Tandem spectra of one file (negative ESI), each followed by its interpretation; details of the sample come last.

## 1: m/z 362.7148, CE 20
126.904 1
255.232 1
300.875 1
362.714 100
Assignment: Reads as inorganic or metal-containing ion. A better scan would help confirm this.

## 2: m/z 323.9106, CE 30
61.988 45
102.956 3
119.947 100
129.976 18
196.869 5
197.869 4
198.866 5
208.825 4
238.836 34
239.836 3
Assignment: Reads as inorganic or metal-containing ion.

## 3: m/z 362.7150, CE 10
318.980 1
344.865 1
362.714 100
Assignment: Reads as inorganic or metal-containing ion. A better scan would help confirm this.

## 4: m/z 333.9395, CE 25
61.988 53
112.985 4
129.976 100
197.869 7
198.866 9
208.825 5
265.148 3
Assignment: Likely salt cluster ion: C4H4NO11Na4-.

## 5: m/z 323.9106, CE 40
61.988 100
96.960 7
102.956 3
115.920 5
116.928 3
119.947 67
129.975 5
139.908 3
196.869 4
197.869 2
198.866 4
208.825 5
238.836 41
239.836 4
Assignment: Reads as inorganic or metal-containing ion.

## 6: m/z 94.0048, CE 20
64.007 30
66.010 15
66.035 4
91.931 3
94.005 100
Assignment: Likely formula C3HN3O ([M-H]-, ion C3N3O-).

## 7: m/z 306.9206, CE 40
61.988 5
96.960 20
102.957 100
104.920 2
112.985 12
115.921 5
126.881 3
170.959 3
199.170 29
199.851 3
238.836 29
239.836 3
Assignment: Reads as inorganic or metal-containing ion.

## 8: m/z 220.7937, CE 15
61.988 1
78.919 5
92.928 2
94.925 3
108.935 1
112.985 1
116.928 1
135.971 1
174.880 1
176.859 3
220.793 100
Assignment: Reads as inorganic or metal-containing ion.

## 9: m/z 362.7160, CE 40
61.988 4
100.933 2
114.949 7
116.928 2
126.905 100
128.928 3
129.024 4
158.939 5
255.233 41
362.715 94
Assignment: Reads as inorganic or metal-containing ion.

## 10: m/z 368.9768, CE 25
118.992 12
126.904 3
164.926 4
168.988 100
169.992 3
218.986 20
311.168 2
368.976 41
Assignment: Formula candidates: C11H5ClF3N2O7- (score 0.19, explains 82%).

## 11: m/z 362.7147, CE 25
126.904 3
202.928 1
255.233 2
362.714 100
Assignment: Reads as inorganic or metal-containing ion.

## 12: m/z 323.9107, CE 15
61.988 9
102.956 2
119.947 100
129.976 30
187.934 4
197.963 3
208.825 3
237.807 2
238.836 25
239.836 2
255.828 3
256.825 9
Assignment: Reads as inorganic or metal-containing ion.

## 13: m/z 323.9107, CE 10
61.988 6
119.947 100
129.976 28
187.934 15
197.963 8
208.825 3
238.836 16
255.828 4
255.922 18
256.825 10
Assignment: Reads as inorganic or metal-containing ion.

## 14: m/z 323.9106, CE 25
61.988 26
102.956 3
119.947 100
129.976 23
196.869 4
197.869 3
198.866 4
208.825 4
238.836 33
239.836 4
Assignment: Reads as inorganic or metal-containing ion.

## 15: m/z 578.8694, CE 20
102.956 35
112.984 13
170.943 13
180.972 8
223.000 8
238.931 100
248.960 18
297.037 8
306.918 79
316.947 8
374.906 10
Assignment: Reads as inorganic or metal-containing ion.

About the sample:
Study organism: Homo sapiens
Dataset: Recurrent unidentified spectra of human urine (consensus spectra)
